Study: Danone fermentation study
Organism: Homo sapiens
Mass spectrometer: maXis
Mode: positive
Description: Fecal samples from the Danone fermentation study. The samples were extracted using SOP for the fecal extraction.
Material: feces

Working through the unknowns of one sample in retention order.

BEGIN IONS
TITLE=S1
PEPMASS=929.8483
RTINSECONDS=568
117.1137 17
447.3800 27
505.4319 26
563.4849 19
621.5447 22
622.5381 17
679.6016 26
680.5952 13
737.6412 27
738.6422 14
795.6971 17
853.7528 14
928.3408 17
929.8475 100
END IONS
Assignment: Low-mass fragments fit 117.1137 C4H13N4+. No formula scored well. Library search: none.

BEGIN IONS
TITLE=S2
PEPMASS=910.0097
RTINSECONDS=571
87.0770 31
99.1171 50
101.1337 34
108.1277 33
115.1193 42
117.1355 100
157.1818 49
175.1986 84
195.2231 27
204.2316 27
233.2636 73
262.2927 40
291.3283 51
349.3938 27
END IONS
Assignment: Low-mass fragments fit 99.1171 C7H15+. No formula scored well. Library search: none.

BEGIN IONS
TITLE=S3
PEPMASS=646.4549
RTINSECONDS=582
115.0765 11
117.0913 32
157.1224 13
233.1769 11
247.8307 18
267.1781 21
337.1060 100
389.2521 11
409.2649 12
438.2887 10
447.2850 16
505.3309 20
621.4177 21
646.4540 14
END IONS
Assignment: Low-mass fragments fit 157.1224 C9H17O2+, 117.0913 C6H13O2+. No formula scored well. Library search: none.
